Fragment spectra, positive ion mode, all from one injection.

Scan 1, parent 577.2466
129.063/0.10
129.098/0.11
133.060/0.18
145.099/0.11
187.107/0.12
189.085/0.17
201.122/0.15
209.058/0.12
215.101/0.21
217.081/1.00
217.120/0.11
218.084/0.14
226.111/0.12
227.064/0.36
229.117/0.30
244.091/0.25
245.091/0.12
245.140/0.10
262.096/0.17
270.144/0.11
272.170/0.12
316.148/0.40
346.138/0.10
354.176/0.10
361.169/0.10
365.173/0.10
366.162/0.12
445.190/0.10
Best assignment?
C22H37N6O12+; most likely C22H36N6O12 as [M+H]+. No structure assigned. Class: Carboxylic acids and derivatives. Observed at 39 s.
Assigned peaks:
  365.173: C19H21N6O2+
  272.170: C11H22N5O3+
  270.144: C12H20N3O4+
  262.096: C16H12N3O+
  245.091: C13H13N2O3+
  244.091: C9H14N3O5+
  217.081: C8H13N2O5+
  215.101: C9H15N2O4+
  209.058: C14H9O2+
  201.122: C9H17N2O3+
  187.107: C8H15N2O3+
  145.099: C11H13+
  133.060: C4H9N2O3+

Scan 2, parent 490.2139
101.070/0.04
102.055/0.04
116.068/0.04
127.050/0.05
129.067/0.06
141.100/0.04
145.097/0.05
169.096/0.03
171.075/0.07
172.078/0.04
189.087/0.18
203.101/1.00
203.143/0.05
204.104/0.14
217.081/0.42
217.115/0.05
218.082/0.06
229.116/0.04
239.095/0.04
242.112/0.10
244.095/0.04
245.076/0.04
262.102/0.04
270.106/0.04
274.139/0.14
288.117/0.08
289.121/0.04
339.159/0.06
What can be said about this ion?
Ion formula probably C19H32N5O10+. Observed at 46 s.
Assigned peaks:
  288.117: C11H18N3O6+
  274.139: C11H20N3O5+
  270.106: C11H16N3O5+
  262.102: C9H16N3O6+
  242.112: C10H16N3O4+
  217.081: C8H13N2O5+
  203.143: C14H19O+
  203.101: C8H15N2O4+
  189.087: C7H13N2O4+
  171.075: C7H11N2O3+
  145.097: C6H13N2O2+
  129.067: C5H9N2O2+
  127.050: C5H7N2O2+
  102.055: C4H8NO2+

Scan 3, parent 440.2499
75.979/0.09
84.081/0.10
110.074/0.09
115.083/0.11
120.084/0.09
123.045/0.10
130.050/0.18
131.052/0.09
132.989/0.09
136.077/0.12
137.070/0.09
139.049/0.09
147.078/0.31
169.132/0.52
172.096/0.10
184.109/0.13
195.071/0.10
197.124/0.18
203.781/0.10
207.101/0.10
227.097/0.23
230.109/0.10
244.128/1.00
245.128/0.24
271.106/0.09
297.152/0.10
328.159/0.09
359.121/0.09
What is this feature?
By mass alone: 130.050 C5H8NO3+, 123.045 C7H7O2+, 84.081 C5H10N+. Observed at 83 s.

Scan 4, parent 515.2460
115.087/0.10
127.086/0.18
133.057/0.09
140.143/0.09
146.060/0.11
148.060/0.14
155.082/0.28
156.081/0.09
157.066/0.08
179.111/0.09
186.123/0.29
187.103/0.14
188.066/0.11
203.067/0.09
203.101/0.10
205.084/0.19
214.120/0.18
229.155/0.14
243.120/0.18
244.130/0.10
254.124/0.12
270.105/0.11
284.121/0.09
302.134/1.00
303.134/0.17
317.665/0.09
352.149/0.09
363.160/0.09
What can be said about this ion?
C21H35N6O9+; most likely C21H34N6O9 as [M+H]+. No structure assigned. Class: Carboxylic acids and derivatives. A better scan would help confirm this. Observed at 152 s.
Ranked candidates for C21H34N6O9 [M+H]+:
  0.17 CC(C)C(NC(=O)C(N)CC(N)=O)C(=O)N1CCCC1C(=O)NCC(=O)NC(CCC(=O)O)C(=O)O (in silico)
  0.83 something else
Assigned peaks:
  363.160: C12H23N6O7+
  352.149: C16H22N3O6+
  303.134: C16H19N2O4+
  302.134: C12H20N3O6+
  229.155: C11H21N2O3+
  188.066: C6H10N3O4+
  186.123: C8H16N3O2+
  156.081: C11H10N+
  148.060: C5H10NO4+
  146.060: C9H8NO+
  140.143: C9H18N+
  127.086: C6H11N2O+
  115.087: C5H11N2O+

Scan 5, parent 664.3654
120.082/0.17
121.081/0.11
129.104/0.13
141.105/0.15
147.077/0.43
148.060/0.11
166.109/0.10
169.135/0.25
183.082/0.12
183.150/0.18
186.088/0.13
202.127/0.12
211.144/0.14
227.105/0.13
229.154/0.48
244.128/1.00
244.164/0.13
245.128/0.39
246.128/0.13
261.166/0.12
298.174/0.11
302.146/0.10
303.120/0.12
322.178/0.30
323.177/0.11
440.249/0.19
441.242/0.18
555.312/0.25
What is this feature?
Not annotated. Observed at 223 s.

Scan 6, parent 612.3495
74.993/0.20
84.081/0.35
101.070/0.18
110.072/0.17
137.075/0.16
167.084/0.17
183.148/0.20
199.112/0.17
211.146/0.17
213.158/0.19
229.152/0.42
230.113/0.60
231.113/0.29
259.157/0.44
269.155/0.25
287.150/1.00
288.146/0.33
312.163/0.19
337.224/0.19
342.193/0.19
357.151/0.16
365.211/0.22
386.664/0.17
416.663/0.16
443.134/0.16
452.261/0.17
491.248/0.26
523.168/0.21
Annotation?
By mass alone: 101.070 C4H9N2O+, 84.081 C5H10N+. Commonly read as 84.081 (lysine or pipecolate immonium), though other structures fit. Observed at 258 s.

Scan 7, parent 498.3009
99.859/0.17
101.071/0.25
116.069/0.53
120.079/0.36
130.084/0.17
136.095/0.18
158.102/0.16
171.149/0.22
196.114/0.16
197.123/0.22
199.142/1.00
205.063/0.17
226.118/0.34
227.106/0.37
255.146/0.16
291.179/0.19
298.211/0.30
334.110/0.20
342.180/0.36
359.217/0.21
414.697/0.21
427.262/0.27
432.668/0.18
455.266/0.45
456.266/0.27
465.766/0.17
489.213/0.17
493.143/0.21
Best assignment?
By mass alone: 116.069 C5H10NO2+, 101.071 C4H9N2O+. Observed at 264 s.

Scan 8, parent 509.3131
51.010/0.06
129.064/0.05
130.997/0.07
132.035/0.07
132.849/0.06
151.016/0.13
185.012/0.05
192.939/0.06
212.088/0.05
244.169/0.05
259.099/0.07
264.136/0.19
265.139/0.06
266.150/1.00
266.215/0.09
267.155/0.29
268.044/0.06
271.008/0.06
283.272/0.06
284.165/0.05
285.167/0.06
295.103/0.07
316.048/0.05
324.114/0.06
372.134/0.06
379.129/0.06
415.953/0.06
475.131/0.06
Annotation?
Ion formula probably C32H42N2NaO2+. A better scan would help confirm this. Observed at 328 s.
Assigned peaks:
  284.165: C18H22NO2+
  283.272: C17H35N2O+
  266.150: C16H21NNaO+
  244.169: C16H22NO+
  129.064: C3H10N2NaO2+

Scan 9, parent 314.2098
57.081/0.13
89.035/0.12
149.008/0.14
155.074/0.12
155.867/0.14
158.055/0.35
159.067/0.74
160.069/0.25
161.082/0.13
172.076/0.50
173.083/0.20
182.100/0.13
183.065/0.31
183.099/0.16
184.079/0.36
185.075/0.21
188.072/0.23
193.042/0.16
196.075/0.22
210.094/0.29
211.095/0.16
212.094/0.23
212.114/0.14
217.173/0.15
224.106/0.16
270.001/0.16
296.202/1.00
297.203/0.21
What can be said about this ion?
Ion formula probably C20H28NO2+. Some main peaks are unassigned, so the spectrum may be mixed. Observed at 345 s.

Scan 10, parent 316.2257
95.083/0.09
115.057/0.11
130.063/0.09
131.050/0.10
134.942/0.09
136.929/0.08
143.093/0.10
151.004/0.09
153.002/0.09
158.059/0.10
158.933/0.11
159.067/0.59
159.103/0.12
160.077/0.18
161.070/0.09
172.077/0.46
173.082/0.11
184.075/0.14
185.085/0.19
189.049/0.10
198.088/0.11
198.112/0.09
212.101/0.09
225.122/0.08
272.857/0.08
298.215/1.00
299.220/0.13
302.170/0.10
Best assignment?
C20H30NO2+; most likely C20H29NO2 as [M+H]+. No structure assigned. Observed at 363 s.
Assigned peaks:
  298.215: C20H28NO+ loss of H2O
  158.059: C10H8NO+
  131.050: C9H7O+

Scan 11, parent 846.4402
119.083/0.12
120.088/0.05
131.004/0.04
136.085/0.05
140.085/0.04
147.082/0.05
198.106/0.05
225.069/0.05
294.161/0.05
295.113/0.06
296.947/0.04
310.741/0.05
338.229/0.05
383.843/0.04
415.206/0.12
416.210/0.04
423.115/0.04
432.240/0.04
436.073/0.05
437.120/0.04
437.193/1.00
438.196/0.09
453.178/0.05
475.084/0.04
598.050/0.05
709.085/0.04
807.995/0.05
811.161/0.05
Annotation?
Ion formula probably C48H64NO12+. This ion alone may not settle the call. Observed at 372 s.
Assigned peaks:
  475.084: C22H19O12+
  437.193: C26H29O6+
  437.120: C24H21O8+
  432.240: C17H38NO11+
  415.206: C31H27O+

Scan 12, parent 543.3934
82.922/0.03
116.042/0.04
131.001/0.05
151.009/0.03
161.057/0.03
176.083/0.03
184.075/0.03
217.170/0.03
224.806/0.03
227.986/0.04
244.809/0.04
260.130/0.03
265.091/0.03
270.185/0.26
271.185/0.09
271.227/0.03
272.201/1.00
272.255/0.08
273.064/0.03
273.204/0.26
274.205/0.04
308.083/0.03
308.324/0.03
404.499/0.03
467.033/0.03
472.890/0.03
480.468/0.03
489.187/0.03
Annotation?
Ion formula probably C36H51N2O2+. A better scan would help confirm this. Observed at 381 s.
Assigned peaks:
  272.201: C18H26NO+
  270.185: C18H24NO+

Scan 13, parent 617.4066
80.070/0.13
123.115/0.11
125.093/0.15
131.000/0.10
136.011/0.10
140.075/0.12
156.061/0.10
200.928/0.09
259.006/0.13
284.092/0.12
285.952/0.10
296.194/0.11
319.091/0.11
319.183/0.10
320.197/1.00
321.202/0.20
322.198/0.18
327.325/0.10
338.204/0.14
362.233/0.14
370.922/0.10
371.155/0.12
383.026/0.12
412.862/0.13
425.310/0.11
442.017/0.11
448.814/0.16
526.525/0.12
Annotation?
Ion formula probably C40H54N2NaO2+. This ion alone may not settle the call. Observed at 396 s.

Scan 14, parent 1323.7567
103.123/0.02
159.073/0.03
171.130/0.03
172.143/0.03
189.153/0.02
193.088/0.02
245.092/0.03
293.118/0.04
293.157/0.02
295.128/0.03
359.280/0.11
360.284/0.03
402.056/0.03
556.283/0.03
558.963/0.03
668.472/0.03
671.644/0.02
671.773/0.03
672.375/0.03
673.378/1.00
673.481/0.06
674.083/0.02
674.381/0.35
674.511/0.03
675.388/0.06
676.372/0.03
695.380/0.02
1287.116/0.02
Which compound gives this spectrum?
Composition C64H116NaO26+; not identified further. This ion alone may not settle the call. Some main peaks are unassigned, so the spectrum may be mixed. Observed at 417 s.

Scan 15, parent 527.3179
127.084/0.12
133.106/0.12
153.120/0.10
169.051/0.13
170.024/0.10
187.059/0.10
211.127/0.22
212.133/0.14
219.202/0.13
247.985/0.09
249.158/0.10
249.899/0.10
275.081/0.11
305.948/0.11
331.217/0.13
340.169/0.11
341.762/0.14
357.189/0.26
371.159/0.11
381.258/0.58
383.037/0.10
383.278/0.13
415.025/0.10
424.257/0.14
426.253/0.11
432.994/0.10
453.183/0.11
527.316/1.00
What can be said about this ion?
Ion formula probably C26H48NaO9+. A better scan would help confirm this. Observed at 443 s.

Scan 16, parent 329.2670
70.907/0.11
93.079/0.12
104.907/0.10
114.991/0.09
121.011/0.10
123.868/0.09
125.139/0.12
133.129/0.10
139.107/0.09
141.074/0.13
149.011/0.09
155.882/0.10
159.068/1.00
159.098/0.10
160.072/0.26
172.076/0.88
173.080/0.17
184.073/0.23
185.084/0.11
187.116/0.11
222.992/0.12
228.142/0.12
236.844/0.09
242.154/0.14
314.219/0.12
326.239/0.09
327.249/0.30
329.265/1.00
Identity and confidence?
Ion formula probably C22H34NO+. What was isolated is the M+1 isotope of that ion. Observed at 471 s.

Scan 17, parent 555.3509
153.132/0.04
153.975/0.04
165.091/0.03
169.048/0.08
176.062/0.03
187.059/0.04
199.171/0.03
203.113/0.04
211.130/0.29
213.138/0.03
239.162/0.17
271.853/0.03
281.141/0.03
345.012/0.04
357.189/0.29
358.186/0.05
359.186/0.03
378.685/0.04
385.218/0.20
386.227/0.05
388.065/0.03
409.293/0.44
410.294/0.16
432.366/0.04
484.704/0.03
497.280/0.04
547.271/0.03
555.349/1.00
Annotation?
[M+Na]+ of C28H52O9; a weak lead is CCCCCCCCCC(CC(=O)O)OC(=O)CC(CCCCCCC)OC1OC(C)C(O)C(O)C1O or something close to it. Class: Fatty Acyls. Observed at 488 s.
Ranked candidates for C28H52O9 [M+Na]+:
  0.40 CCCCCCCCCC(CC(=O)O)OC(=O)CC(CCCCCCC)OC1OC(C)C(O)C(O)C1O
  0.15 CCCCCCCCCC(CC(=O)OC(CCCCCCC)CC(=O)O)OC1OC(C)C(O)C(O)C1O
  0.45 something else
Assigned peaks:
  555.349: C28H52NaO9+ precursor
  187.059: C8H11O5+
  169.048: C8H9O4+
  165.091: C10H13O2+

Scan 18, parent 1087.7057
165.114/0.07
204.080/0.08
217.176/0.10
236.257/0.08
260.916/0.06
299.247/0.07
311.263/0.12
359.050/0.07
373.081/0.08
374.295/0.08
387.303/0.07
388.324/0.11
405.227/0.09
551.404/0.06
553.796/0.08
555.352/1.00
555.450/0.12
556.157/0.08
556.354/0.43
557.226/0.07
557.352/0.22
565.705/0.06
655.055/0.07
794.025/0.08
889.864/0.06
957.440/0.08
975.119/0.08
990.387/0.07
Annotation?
Ion formula probably C56H104NaO18+. A better scan would help confirm this. Some main peaks are unassigned, so the spectrum may be mixed. Observed at 490 s.

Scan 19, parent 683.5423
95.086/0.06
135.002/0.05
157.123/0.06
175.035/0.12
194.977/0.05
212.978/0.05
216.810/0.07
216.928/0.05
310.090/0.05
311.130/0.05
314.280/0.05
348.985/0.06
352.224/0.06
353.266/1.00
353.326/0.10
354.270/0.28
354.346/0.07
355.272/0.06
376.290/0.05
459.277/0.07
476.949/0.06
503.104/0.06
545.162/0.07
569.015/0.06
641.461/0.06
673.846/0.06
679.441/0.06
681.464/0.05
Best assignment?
Composition C38H76NaO8+; not identified further. A better scan would help confirm this. Observed at 500 s.
Assigned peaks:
  95.086: C7H11+

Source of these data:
Species: Pseudomonas aeruginosa
Instrument: maXis
Preparation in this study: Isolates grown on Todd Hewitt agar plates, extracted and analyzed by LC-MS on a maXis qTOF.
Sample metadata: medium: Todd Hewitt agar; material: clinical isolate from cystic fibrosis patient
Project: CF Strains Todd Hewitt Agar
